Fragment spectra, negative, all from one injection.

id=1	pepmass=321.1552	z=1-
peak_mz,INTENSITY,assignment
157.180,34,
145.172,30,
59.014,100,C2H3O2-
53.036,30,
Assignment: Ion formula probably C14H25O8-. Eluted at 485 s. CE 30.

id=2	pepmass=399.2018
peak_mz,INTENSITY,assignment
196.162,26,
167.029,26,
117.895,29,
59.014,100,C2H3O2-
Assignment: Ion formula probably C20H31O8-. The spectrum may be mixed. Eluted at 485 s. CE 30.

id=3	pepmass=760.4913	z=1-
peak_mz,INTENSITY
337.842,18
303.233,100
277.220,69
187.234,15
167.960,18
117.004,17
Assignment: Probably PE 38:7, C43H72NO8P, as [M-H]-. Eluted at 485 s. CE 30.

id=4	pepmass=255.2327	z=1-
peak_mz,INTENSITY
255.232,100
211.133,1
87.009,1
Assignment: Ion formula probably C16H31O2-. This scan alone may not settle the call. Eluted at 486 s. CE 30.

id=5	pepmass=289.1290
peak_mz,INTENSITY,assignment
289.130,25,C13H21O7- (precursor)
228.977,18,
113.061,12,C6H9O2-
97.066,12,C6H9O-
92.099,8,
82.960,9,
59.014,100,C2H3O2-
58.006,10,
Assignment: Ion formula probably C13H21O7-. The spectrum may be mixed. Eluted at 486 s. CE 30.

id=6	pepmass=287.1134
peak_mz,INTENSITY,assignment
287.114,12,C13H19O7- (precursor)
227.974,11,
204.257,6,
203.975,10,
201.816,5,
185.962,7,
71.084,6,
59.014,100,C2H3O2-
57.034,7,C3H5O-
Assignment: Ion formula probably C13H19O7-. The spectrum may be mixed. Eluted at 486 s. CE 30.

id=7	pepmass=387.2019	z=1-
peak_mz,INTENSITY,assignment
387.203,34,C19H31O8- (precursor)
212.113,20,
99.045,23,C5H7O2-
60.032,17,
59.014,100,C2H3O2-
59.011,16,
Assignment: Ion formula probably C19H31O8-. The spectrum may be mixed. Eluted at 486 s. CE 30.

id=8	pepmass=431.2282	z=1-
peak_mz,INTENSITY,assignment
97.066,27,C6H9O-
87.009,46,C3H3O3-
81.114,18,
59.014,100,C2H3O2-
Assignment: Ion formula probably C21H35O9-. The spectrum may be mixed. Eluted at 486 s. CE 30.

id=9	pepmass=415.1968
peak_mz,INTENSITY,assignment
379.691,20,
291.055,18,
273.883,21,
143.072,26,C7H11O3-
87.009,29,C3H3O3-
59.014,100,C2H3O2-
Assignment: Ion formula probably C20H31O9-. The spectrum may be mixed. Eluted at 486 s. CE 30.

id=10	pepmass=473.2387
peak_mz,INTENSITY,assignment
453.485,22,
263.725,16,
113.062,21,C6H9O2-
59.014,100,C2H3O2-
58.002,17,
Assignment: Ion formula probably C23H37O10-. This scan alone may not settle the call. The spectrum may be mixed. Eluted at 486 s. CE 30.

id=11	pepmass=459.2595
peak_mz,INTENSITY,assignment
281.712,22,
266.153,21,
252.763,23,
204.950,23,
178.953,22,
113.060,24,C6H9O2-
59.014,100,C2H3O2-
Assignment: Ion formula probably C23H39O9-. This scan alone may not settle the call. The spectrum may be mixed. Eluted at 486 s. CE 30.

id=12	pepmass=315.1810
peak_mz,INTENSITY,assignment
315.182,34,C16H27O6- (precursor)
120.886,14,
87.009,32,C3H3O3-
69.046,13,
59.014,100,C2H3O2-
Assignment: Ion formula probably C16H27O6-. The spectrum may be mixed. Eluted at 487 s. CE 30.

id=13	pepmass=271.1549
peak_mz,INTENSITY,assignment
227.131,67,
213.150,75,C12H21O3-
203.173,52,
113.060,53,C6H9O2-
87.009,74,C3H3O3-
81.040,55,
73.030,100,C3H5O2-
59.049,50,
59.014,66,C2H3O2-
Assignment: Ion formula probably C14H23O5-. This scan alone may not settle the call. The spectrum may be mixed. Eluted at 487 s. CE 30.

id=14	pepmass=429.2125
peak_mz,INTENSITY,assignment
303.020,25,
263.967,20,
260.819,19,
185.980,21,
75.000,18,
59.014,100,C2H3O2-
54.016,21,
Assignment: The ion is C21H33O9-. This scan alone may not settle the call. The spectrum may be mixed. Eluted at 487 s. CE 30.

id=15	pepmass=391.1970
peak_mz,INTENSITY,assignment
344.073,30,
322.765,29,
87.009,39,C3H3O3-
75.881,33,
62.952,27,
59.014,100,C2H3O2-
Assignment: Ion formula probably C18H31O9-. This scan alone may not settle the call. Eluted at 487 s. CE 30.

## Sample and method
Species: Caenorhabditis elegans
Instrument: Thermo Orbitrap ID-X Tribrid
Medium: NGM plates with OP50, 51 mM NaCl
Time: day 1 adult
Method: negative mode lipidomics, C18
Material: whole worms (day 1 adults)
Genotype: wild type
Sample: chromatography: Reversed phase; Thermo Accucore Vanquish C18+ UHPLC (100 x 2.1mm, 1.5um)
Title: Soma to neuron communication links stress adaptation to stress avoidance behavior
